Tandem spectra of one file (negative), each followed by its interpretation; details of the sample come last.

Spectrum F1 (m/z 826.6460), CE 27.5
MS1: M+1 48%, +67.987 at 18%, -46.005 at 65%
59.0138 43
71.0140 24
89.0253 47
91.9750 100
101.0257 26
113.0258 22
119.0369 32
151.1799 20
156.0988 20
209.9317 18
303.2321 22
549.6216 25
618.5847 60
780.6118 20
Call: Tentative composition C47H88NO10-. This ion alone may not settle the call. (p = 0.52). Observed at 13.9 min.
Assigned peaks: 780.6118 = C46H84O9-•; 618.5847 = C40H76NO3-; 303.2321 = C20H31O2-; 119.0369 = C7H5NO-•; 113.0258 = C5H5O3-; 101.0257 = C4H5O3-; 89.0253 = C3H5O3-; 71.0140 = C3H3O2-; 59.0138 = C2H3O2-

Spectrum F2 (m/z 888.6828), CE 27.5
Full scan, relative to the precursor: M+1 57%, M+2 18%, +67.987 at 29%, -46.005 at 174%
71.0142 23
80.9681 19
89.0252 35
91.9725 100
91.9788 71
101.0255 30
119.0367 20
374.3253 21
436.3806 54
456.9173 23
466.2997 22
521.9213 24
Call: Fragments with one fitting formula: 101.0255 C4H5O3-, 89.0252 C3H5O3-, 71.0142 C3H3O2-. Often a marker: 89.0252 (lactate); isomers are possible. Observed at 13.9 min.

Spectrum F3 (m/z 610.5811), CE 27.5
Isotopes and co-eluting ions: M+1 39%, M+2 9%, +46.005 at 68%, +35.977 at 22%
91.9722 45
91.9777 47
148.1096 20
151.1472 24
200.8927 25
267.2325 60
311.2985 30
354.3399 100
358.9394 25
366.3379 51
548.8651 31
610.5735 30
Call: A weak lead: Cer 38:0;O3, C38H77NO4, [M-H]-. This ion alone may not settle the call. (p = 0.53). Observed at 14.0 min.
Assigned peaks: 610.5735 = C38H76NO4- precursor; 366.3379 = C23H44NO2-; 354.3399 = C22H44NO2-; 311.2985 = C20H39O2-; 267.2325 = C17H31O2-

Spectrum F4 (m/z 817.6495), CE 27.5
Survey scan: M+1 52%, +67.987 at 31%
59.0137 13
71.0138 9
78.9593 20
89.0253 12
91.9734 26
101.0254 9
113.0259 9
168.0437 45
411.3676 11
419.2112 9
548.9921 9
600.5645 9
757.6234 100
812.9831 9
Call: Likely the lipid SM 39:1;O2 (C44H89N2O6P, [M+HCOO]-). (p = 0.86). Observed at 14.0 min.
Assigned peaks: 757.6234 = C43H86N2O6P-; 411.3676 = C29H47O-; 168.0437 = C4H11NO4P-; 113.0259 = C5H5O3-; 101.0254 = C4H5O3-; 89.0253 = C3H5O3-; 78.9593 = O3P-; 71.0138 = C3H3O2-; 59.0137 = C2H3O2-

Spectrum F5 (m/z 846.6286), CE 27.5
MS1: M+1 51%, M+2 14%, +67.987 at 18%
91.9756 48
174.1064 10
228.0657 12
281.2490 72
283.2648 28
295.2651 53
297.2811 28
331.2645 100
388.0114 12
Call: Likely formula C45H88NO8P ([M+HCOO]-, ion C46H89NO10P-). Likely class: Glycerophospholipids. A better scan would help confirm this. (p = 0.75). Observed at 14.0 min.
Assigned peaks: 331.2645 = C22H35O2-; 297.2811 = C19H37O2-; 295.2651 = C19H35O2-; 283.2648 = C18H35O2-; 281.2490 = C18H33O2-

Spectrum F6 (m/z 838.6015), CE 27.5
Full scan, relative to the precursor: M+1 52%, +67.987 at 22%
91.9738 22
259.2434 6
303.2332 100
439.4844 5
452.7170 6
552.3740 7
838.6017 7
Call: Likely formula C46H84NO7P ([M+HCOO]-, ion C47H85NO9P-). Likely class: Glycerophospholipids. (p = 0.72). Observed at 14.3 min.
Assigned peaks: 838.6017 = C47H85NO9P- precursor; 303.2332 = C20H31O2-; 259.2434 = C19H31-

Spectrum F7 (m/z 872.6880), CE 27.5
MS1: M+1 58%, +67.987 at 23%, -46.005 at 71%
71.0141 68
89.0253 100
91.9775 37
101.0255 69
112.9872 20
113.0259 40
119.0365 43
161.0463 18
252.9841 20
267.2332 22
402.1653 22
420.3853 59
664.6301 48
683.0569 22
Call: Tentative composition C49H94NO11-. (p = 0.75). Observed at 14.3 min.
Assigned peaks: 664.6301 = C42H82NO4-; 420.3853 = C27H50NO2-; 267.2332 = C17H31O2-; 252.9841 = C6H5O11-; 161.0463 = C6H9O5-; 119.0365 = C4H7O4-; 113.0259 = C5H5O3-; 112.9872 = C4HO4-; 101.0255 = C4H5O3-; 89.0253 = C3H5O3-; 71.0141 = C3H3O2-

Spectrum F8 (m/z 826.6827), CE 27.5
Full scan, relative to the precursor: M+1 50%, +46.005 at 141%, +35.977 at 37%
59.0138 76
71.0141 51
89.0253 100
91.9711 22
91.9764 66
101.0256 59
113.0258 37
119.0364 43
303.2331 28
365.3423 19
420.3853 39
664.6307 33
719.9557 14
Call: A weak lead: HexCer 42:1;O3, C48H93NO9, [M-H]-. This ion alone may not settle the call. (p = 0.56). Observed at 14.3 min.
Assigned peaks: 664.6307 = C42H82NO4-; 420.3853 = C27H50NO2-; 365.3423 = C24H45O2-; 303.2331 = C20H31O2-; 119.0364 = C4H7O4-; 113.0258 = C5H5O3-; 101.0256 = C4H5O3-; 89.0253 = C3H5O3-; 71.0141 = C3H3O2-; 59.0138 = C2H3O2-

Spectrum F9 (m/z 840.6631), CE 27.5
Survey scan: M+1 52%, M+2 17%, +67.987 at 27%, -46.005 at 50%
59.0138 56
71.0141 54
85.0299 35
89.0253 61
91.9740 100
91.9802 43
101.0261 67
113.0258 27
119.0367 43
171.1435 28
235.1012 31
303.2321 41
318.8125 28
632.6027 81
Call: Tentative composition C48H90NO10-. (p = 0.65). Observed at 14.3 min.
Assigned peaks: 632.6027 = C41H78NO3-; 303.2321 = C20H31O2-; 235.1012 = C16H13NO-•; 113.0258 = C5H5O3-; 89.0253 = C3H5O3-; 85.0299 = C4H5O2-; 71.0141 = C3H3O2-; 59.0138 = C2H3O2-

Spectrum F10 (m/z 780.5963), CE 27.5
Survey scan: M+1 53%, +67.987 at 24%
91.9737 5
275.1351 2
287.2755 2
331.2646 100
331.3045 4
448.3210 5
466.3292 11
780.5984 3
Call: Likely the lipid PE O-40:4 (C45H84NO7P, [M-H]-). (p = 0.80). Observed at 14.4 min.
Assigned peaks: 780.5984 = C45H83NO7P- precursor; 466.3292 = C23H49NO6P-; 448.3210 = C23H47NO5P-; 331.2646 = C22H35O2-

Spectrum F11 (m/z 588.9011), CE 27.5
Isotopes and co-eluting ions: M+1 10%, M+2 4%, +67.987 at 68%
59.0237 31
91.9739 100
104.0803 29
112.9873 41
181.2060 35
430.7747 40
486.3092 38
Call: Likely inorganic or metal-containing ion. A better scan would help confirm this. (p = 0.78). Observed at 14.4 min.

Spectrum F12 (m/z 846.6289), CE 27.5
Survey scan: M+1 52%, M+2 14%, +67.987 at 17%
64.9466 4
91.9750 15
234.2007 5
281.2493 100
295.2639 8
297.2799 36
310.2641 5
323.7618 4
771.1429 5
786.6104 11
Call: Likely formula C45H88NO8P ([M+HCOO]-, ion C46H89NO10P-). Likely class: Glycerophospholipids. A better scan would help confirm this. (p = 0.71). Observed at 14.4 min.
Assigned peaks: 297.2799 = C19H37O2-; 295.2639 = C19H35O2-; 281.2493 = C18H33O2-

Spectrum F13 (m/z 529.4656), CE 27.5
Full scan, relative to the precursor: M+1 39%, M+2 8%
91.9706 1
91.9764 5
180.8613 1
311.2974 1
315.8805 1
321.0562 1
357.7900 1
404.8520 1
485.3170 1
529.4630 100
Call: Tentative composition C35H61O3-. A better scan would help confirm this. Observed at 14.5 min.

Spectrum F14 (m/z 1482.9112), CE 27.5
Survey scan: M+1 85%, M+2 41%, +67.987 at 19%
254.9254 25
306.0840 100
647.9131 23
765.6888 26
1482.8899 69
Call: Tentative composition C73H132N3O27-. A better scan would help confirm this. (p = 0.71). Observed at 14.5 min.
Candidates for C73H133N3O27 [M-H]-, with the chance of each: 0.14 CCCCCCCCCCCCCC=CC(O)C(COC1OC(CO)C(OC2OC(CO)C(OC3OC(CO)C(O)C(O)C3NC(C)=O)C(OC3(C(=O)O)CC(O)C(NC(=O)CO)C(C(O)C(O)CO)O3)C2O)C(O)C1O)NC(=O)CCCCCCCCCCCCCCCCCCCCCCC; 0.03 GM2 t18:0/24:1, CCCCCCCCC=CCCCCCCCCCCCCCC(=O)NC(COC1OC(CO)C(OC2OC(CO)C(OC3OC(CO)C(O)C(O)C3NC(C)=O)C(OC3(C(=O)O)CC(O)C(NC(C)=O)C(C(O)C(O)CO)O3)C2O)C(O)C1O)C(O)C(O)CCCCCCCCCCCCCC; 0.83 not listed
Assigned peaks: 306.0840 = C11H16NO9-

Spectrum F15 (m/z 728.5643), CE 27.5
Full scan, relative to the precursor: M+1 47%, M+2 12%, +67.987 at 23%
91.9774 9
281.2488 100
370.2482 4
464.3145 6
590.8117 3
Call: Tentative composition C41H79NO7P-. A better scan would help confirm this. (p = 0.70). Observed at 14.5 min.
Assigned peaks: 464.3145 = C23H47NO6P-; 281.2488 = C18H33O2-

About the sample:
MS platform: Thermo Q Exactive Orbitrap
Sample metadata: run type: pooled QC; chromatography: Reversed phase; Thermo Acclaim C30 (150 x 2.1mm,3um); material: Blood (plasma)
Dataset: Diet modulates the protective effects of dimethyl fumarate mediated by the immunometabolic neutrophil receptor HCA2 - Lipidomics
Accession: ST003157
